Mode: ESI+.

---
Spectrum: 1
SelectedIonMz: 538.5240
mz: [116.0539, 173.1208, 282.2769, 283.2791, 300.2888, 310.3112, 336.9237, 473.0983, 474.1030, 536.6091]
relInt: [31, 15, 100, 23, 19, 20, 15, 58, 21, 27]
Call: Tentative composition C34H68NO3+. Some main peaks are unassigned, so the spectrum may be mixed. tR 805 s.

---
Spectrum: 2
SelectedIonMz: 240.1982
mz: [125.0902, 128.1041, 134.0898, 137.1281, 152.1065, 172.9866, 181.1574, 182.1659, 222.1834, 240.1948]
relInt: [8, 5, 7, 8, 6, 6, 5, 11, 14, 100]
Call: Tentative composition C14H26NO2+. A better scan would help confirm this. Estimated probability 0.71. tR 800 s.
Fragment ions: 240.1948 C14H26NO2+ (precursor); 222.1834 C14H24NO+ (loss of H2O); 181.1574 C12H21O+ (loss of C2H5NO); 152.1065 C9H14NO+ (loss of C5H12O)

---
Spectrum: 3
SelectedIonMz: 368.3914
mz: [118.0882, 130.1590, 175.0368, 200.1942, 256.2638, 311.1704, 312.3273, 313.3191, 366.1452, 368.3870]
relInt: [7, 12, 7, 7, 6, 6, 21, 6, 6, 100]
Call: Tentative composition C24H50NO+. A better scan would help confirm this. tR 855 s.

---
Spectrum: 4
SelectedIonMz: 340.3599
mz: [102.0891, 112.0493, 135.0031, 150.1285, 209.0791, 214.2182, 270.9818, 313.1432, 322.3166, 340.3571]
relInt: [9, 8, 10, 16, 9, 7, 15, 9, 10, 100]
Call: Tentative composition C22H46NO+. A better scan would help confirm this. tR 833 s.

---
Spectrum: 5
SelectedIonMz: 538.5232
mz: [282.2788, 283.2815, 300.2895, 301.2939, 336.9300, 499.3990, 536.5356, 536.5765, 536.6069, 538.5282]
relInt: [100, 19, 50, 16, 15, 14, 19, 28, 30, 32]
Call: The ion is C34H68NO3+. tR 808 s.

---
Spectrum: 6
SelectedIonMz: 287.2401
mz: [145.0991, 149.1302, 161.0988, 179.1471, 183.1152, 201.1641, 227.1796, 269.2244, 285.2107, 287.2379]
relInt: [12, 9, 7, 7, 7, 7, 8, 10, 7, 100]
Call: Tentative composition C20H31O+. tR 743 s.

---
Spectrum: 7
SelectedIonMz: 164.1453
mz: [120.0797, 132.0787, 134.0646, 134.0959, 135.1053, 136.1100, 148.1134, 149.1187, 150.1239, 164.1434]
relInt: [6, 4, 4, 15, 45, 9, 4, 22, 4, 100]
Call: C11H18N+; most likely C11H17N as [M+H]+. No structure assigned. A better scan would help confirm this. Estimated probability 0.83. tR 815 s.
Fragment ions: 164.1434 C11H18N+ (precursor); 148.1134 C10H14N+ (loss of CH4); 134.0959 C9H12N+ (loss of C2H6); 120.0797 C8H10N+ (loss of C3H8)

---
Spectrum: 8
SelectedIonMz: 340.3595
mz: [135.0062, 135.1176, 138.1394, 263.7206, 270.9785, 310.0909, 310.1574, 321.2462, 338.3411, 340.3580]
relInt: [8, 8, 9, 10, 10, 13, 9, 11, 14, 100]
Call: The ion is C22H46NO+. A better scan would help confirm this. tR 812 s.

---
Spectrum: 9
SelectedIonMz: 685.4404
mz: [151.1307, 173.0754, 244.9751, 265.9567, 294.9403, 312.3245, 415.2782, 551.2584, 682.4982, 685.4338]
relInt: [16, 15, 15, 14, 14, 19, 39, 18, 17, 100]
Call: The ion is C42H63NaO4P+. Another ion of the same compound would help confirm this. Some main peaks are unassigned, so the spectrum may be mixed. tR 801 s.

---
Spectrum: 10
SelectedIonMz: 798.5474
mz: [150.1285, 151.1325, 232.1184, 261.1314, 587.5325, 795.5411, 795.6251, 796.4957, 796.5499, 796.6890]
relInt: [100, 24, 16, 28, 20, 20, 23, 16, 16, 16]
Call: Small ions: 150.1285 C10H16N+. No formula scored well. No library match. tR 846 s.

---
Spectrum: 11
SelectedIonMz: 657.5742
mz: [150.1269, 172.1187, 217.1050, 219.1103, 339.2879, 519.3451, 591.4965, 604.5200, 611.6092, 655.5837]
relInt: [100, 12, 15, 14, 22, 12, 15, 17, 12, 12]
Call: Tentative composition C39H77O7+. A better scan would help confirm this. Some main peaks are unassigned, so the spectrum may be mixed. tR 827 s.

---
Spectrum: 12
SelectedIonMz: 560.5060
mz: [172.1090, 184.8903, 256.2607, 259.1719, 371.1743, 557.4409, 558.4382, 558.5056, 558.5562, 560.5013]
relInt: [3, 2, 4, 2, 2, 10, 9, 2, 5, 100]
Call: Tentative composition C34H67NNaO3+. Another ion of the same compound would help confirm this. tR 805 s.

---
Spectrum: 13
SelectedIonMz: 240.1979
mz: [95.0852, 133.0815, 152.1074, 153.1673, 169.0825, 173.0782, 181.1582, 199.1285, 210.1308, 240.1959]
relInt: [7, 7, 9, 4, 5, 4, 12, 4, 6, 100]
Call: Tentative composition C14H26NO2+. A better scan would help confirm this. tR 830 s.

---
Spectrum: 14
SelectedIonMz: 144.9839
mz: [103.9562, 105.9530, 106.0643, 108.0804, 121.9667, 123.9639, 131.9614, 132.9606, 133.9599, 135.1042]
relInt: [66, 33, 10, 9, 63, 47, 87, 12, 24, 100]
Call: Likely inorganic or metal-containing ion. Estimated probability 0.80. tR 838 s.

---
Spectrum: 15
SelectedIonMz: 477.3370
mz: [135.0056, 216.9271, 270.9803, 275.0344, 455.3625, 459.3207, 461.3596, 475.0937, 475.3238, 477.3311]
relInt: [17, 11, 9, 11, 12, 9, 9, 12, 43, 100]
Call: Precursor loses H2O to 459.3207. Ranked ion formulas (unconfirmed): C32H45O3+, score 0.22. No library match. tR 791 s.

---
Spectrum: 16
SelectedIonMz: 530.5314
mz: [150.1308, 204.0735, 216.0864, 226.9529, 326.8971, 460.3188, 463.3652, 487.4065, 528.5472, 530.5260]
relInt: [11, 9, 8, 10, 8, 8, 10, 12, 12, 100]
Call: Tentative composition C34H69NNaO+. Another ion of the same compound would help confirm this. tR 830 s.

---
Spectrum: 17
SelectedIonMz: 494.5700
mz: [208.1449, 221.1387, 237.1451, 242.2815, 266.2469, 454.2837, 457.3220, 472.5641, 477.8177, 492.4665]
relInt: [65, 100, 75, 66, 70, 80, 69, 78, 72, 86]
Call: Tentative composition C34H72N+. A better scan would help confirm this. tR 738 s.

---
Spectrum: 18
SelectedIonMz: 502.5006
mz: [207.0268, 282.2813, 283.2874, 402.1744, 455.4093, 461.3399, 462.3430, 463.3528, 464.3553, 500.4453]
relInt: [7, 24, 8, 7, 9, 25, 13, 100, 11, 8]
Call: Tentative composition C32H65NNaO+. Another ion of the same compound would help confirm this. Some main peaks are unassigned, so the spectrum may be mixed. tR 814 s.

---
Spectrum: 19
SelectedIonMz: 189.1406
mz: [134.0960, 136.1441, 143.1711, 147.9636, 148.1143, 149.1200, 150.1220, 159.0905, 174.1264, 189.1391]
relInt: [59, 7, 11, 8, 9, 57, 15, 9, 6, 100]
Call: The ion is C12H17N2+. A better scan would help confirm this. Estimated probability 0.96. tR 819 s.
Fragment ions: 189.1391 C12H17N2+ (precursor); 159.0905 C10H11N2+ (loss of C2H6); 134.0960 C9H12N+ (loss of C3H5N)

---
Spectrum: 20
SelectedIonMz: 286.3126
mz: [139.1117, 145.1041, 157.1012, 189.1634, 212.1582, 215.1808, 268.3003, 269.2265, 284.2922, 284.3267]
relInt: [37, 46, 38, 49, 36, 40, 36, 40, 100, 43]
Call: Tentative composition C18H40NO+. A better scan would help confirm this. tR 753 s.

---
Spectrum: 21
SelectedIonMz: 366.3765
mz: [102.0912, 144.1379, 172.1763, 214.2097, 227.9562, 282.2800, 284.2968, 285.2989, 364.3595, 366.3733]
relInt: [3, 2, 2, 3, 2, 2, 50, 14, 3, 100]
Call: Likely N-cyclohexyloctadecanamide, CCCCCCCCCCCCCCCCCC(=O)NC1CCCCC1 or a close isomer (C24H47NO, [M+H]+). Estimated probability 0.74. tR 823 s.
Possible structures for C24H47NO [M+H]+ (probability): N-cyclohexyloctadecanamide, CCCCCCCCCCCCCCCCCC(=O)NC1CCCCC1, p=0.74; something else, p=0.26
Fragment ions: 366.3733 C24H48NO+ (precursor); 284.2968 C18H38NO+ (loss of C6H10); 144.1379 C8H18NO+; 102.0912 C5H12NO+

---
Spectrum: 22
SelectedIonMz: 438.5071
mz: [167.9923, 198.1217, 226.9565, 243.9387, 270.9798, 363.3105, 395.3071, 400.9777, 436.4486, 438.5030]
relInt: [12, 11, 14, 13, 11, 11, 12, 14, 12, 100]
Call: Tentative composition C30H64N+. A better scan would help confirm this. tR 858 s.

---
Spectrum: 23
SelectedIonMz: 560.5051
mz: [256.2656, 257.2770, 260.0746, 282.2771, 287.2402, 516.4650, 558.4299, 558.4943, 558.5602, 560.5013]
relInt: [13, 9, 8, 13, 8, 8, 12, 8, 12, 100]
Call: The ion is C34H67NNaO3+. Another ion of the same compound would help confirm this. tR 801 s.

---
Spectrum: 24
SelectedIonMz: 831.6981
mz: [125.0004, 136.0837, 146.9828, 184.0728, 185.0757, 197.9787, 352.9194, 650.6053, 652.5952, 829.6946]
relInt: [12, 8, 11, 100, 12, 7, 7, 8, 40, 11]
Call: Tentative composition C47H96N2O7P+. Estimated probability 0.68. tR 747 s.
Fragment ions: 197.9787 C3H5NO7P+; 184.0728 C5H15NO4P+; 146.9828 C4H4O4P+; 125.0004 C2H6O4P+

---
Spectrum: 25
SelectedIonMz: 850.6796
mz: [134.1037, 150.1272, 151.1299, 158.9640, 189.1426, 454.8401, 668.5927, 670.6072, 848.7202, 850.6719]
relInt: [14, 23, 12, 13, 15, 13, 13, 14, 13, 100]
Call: Tentative composition C48H93NNaO9+. Another ion of the same compound would help confirm this. tR 804 s.

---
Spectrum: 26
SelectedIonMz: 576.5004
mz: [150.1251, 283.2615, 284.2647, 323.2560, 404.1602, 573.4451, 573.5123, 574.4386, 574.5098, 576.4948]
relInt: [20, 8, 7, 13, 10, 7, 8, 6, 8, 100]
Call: Tentative composition C34H67NNaO4+. Another ion of the same compound would help confirm this. tR 843 s.

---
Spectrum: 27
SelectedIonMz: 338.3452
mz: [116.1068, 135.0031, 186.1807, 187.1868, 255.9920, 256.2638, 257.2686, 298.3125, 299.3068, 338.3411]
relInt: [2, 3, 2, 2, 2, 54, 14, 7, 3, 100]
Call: Tentative composition C22H44NO+. A better scan would help confirm this. Estimated probability 0.90. tR 786 s.
Fragment ions: 338.3411 C22H44NO+ (precursor); 298.3125 C19H40NO+ (loss of C3H4); 256.2638 C16H34NO+ (loss of C6H10)

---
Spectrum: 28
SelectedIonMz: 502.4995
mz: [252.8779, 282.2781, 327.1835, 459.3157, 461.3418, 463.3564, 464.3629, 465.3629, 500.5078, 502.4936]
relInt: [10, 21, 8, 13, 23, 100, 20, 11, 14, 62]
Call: Tentative composition C32H65NNaO+. Another ion of the same compound would help confirm this. Some main peaks are unassigned, so the spectrum may be mixed. tR 815 s.

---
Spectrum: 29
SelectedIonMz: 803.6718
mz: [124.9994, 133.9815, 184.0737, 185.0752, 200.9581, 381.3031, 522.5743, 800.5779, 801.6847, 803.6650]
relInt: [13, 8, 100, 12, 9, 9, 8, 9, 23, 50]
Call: Tentative composition C45H92N2O7P+. tR 765 s.

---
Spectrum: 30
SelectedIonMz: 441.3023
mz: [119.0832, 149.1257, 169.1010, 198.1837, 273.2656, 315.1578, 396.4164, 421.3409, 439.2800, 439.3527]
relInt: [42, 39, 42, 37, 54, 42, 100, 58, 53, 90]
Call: Tentative composition C26H42NaO4+. Another ion of the same compound would help confirm this. tR 811 s.

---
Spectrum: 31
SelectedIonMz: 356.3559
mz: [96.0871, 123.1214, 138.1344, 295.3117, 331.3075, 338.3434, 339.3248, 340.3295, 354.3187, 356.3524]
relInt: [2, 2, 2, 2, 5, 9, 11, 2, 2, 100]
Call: C22H46NO2+; most likely C22H45NO2 as [M+H]+. No structure assigned. tR 772 s.

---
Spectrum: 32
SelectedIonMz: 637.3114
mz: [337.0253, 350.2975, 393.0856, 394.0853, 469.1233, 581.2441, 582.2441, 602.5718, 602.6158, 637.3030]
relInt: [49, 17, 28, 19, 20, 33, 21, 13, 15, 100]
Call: Tentative composition C33H51O8P2+. A better scan would help confirm this. tR 736 s.

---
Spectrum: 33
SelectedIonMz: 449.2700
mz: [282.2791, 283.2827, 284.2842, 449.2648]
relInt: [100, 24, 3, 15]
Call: C25H41N2OS2+; most likely C25H40N2OS2 as [M+H]+. No structure assigned. Estimated probability 0.71. tR 799 s.
Possible structures for C25H40N2OS2 [M+H]+ (probability): CCCCCCCCCCCCCCCC(=O)NCCSc1nc2ccccc2s1 (in silico), p=0.21; something else, p=0.79
Fragment ions: 449.2648 C25H41N2OS2+ (precursor); 282.2791 C18H36NO+

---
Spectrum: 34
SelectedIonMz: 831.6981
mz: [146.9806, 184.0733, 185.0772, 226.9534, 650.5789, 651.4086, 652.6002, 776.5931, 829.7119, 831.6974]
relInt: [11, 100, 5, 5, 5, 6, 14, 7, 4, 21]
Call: Probably SM 42:1;O3, C47H95N2O7P, as [M+H]+. Estimated probability 0.74. tR 749 s.

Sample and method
Species: Streptococcus mutans
Acquired on: maXis
Material: biofilm extract
Dataset: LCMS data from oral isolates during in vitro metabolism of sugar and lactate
